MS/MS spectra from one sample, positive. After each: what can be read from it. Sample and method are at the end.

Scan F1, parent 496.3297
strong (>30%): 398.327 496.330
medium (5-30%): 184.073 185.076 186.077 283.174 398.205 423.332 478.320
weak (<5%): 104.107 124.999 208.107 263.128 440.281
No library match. Formula: undetermined. Precursor loses H2O to 478.320. Low-mass fragments fit 104.107 C5H14NO+. tR 1.1 min.

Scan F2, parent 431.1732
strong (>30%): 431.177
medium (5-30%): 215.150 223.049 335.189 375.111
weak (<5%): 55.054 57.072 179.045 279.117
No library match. Formula: undetermined. Precursor loses C4H8 to 375.111. Low-mass fragments fit 55.054 C4H7+. tR 1.4 min.

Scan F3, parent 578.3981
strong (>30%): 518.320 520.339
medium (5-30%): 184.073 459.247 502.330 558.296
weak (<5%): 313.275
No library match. Ranked ion formulas (unconfirmed): C31H57NNaO7+ (score 0.08, explains 69%). tR 1.5 min.

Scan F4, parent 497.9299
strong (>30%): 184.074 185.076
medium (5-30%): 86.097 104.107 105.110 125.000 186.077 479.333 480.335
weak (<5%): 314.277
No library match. Formula: undetermined. Low-mass fragments fit 104.107 C5H14NO+, 86.097 C5H12N+. Possible markers: 104.107 (choline). tR 1.6 min.

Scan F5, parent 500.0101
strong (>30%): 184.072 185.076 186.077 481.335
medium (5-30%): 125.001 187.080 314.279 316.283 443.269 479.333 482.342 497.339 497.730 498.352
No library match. Formula: undetermined. tR 1.6 min.

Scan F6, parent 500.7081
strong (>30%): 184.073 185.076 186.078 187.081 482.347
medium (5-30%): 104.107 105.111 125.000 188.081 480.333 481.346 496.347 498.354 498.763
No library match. Formula: undetermined. Low-mass fragments fit 104.107 C5H14NO+. tR 1.6 min.

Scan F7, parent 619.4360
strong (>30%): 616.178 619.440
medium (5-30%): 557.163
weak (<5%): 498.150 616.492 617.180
Best ion formula, uncertain: C31H64NaO10+. Another ion of the same compound would help confirm this. tR 2.0 min.

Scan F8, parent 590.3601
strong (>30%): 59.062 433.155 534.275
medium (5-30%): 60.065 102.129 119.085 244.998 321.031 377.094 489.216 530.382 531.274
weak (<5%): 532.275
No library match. Formula: undetermined. Low-mass fragments fit 119.085 C9H11+, 102.129 C6H16N+. tR 2.2 min.

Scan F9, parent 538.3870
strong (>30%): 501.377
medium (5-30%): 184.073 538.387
The ion is C27H57NO7P+. A better scan would help confirm this. tR 2.5 min.

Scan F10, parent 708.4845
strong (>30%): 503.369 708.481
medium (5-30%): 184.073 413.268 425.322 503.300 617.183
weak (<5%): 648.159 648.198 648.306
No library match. Ranked ion formulas (unconfirmed): C43H66NO7+ (score 0.17, explains 64%). tR 3.5 min.

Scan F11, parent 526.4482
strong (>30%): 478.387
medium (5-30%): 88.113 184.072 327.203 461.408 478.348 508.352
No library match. Ranked ion formulas (unconfirmed): C31H60NO5+ (score 0.44, explains 66%). Low-mass fragments fit 88.113 C5H14N+. tR 4.1 min.

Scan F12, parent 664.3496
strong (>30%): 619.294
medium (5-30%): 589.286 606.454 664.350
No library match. Ranked ion formulas (unconfirmed): C38H50NO9+ (score 0.15, explains 47%). Precursor loses C2H7N to 619.294. tR 4.3 min.

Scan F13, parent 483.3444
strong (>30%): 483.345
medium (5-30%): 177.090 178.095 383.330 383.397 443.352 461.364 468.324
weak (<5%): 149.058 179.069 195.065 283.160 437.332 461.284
Best ion formula, uncertain: C29H48NaO4+. Another ion of the same compound would help confirm this. tR 4.5 min.

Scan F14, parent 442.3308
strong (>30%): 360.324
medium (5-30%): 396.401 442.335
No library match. Ranked ion formulas (unconfirmed): C28H44NO3+ (score 0.44, explains 54%). tR 4.5 min.

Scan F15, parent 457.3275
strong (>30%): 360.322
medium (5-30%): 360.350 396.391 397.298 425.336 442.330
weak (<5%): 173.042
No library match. Ranked ion formulas (unconfirmed): C24H45N2O6+ (score 0.09, explains 58%). tR 4.6 min.

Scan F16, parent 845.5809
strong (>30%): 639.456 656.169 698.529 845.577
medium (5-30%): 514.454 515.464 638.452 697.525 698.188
Tentatively the lipid PC 40:9 (C48H78NO8P, [M+NH4]+). (p = 0.58). tR 5.2 min.
Annotated peaks: m/z 845.577 C48H82N2O8P+ (precursor); m/z 698.529 C43H73NO4P+; m/z 638.452 C36H65NO6P+

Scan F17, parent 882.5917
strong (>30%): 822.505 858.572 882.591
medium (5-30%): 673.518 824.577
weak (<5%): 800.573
Best ion formula, uncertain: C46H85NNaO13+. Another ion of the same compound would help confirm this. tR 5.3 min.

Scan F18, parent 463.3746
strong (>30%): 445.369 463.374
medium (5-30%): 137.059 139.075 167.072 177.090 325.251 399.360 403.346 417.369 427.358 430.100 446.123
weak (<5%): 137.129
Best ion formula, uncertain: C27H52NaO4+. Another ion of the same compound would help confirm this. (p = 0.76). tR 5.4 min.
Annotated peaks: m/z 463.374 C27H52NaO4+ (precursor); m/z 445.369 C27H50NaO3+ (H2O lost); m/z 417.369 C26H50NaO2+ (CH2O2 lost); m/z 399.360 C26H48NaO+ (CH2O2 + H2O lost); m/z 139.075 C8H11O2+

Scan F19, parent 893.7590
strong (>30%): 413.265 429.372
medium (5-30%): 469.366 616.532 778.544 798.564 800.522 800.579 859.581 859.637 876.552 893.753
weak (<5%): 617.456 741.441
Best ion formula, uncertain: C58H101O6+. Another ion of the same compound would help confirm this. (p = 0.71). tR 5.6 min.
Annotated peaks: m/z 893.753 C58H101O6+ (precursor); m/z 469.366 C31H49O3+; m/z 429.372 C29H49O2+

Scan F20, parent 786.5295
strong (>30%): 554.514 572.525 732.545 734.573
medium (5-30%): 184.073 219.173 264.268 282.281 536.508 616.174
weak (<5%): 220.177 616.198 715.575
Best ion formula, uncertain: C42H77NO10P+. (p = 0.56). tR 5.7 min.
Annotated peaks: m/z 572.525 C34H70NO5+; m/z 554.514 C34H68NO4+; m/z 282.281 C18H36NO+; m/z 264.268 C18H34N+; m/z 219.173 C15H23O+; m/z 184.073 C5H15NO4P+

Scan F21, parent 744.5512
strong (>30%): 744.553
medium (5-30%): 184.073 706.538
Likely formula C41H78NO8P ([M+H]+, ion C41H79NO8P+). Class: Glycerophospholipids. (p = 0.83). tR 6.0 min.
Annotated peaks: m/z 744.553 C41H79NO8P+ (precursor); m/z 706.538 C38H77NO8P+ (C3H2 lost); m/z 184.073 C5H15NO4P+

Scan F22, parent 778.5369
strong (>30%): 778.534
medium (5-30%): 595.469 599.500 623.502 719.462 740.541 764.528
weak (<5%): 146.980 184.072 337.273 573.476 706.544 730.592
Likely formula C44H76NO8P ([M+H]+, ion C44H77NO8P+). (p = 0.84). tR 6.1 min.
Annotated peaks: m/z 778.534 C44H77NO8P+ (precursor); m/z 764.528 C43H75NO8P+ (CH2 lost); m/z 719.462 C41H68O8P+ (C3H9N lost); m/z 337.273 C21H37O3+; m/z 184.072 C5H15NO4P+

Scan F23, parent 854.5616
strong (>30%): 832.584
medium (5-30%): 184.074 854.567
The ion is C50H81NO8P+. A better scan would help confirm this. Some main peaks are unassigned, so the spectrum may be mixed. tR 6.2 min.

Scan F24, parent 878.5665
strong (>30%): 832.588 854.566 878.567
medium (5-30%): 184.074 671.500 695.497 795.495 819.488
Best ion formula, uncertain: C50H82NNaO8P+. Another ion of the same compound would help confirm this. tR 6.2 min.

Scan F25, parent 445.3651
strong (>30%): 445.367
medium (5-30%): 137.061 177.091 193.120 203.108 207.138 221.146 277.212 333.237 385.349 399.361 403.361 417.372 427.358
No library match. Ranked ion formulas (unconfirmed): C29H49O3+ (score 0.80, explains 44%). If C29H49O3+: assigned ions: 427.358 C29H47O2+, 417.372 C28H49O2+, 399.361 C28H47O+, 385.349 C27H45O+, 207.138 C13H19O2+, 203.108 C13H15O2+, 177.091 C11H13O2+. Precursor loses CO to 417.372, CH2O2 to 399.361. tR 6.5 min.

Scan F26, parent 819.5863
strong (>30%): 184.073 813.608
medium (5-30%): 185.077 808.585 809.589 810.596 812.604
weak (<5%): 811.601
Probably PS 37:2, C43H80NO10P, as [M+NH4]+. tR 6.6 min.

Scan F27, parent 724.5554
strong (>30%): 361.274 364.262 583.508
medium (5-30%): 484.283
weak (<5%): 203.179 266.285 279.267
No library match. Ranked ion formulas (unconfirmed): C45H74NO6+ (score 0.12, explains 97%). tR 6.7 min.

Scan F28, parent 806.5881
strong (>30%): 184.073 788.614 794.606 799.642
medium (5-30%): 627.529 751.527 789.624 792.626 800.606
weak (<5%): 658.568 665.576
Best ion formula, uncertain: C45H86KNO6P+. Another ion of the same compound would help confirm this. tR 7.4 min.

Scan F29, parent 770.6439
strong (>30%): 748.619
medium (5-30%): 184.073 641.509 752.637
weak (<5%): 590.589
Best ion formula, uncertain: C45H88NO8+. A better scan would help confirm this. Some main peaks are unassigned, so the spectrum may be mixed. tR 7.8 min.

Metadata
Organism: Mus musculus
Treatment: maternal control diet, no BPA
Time: 10 months
Material: plasma
Project: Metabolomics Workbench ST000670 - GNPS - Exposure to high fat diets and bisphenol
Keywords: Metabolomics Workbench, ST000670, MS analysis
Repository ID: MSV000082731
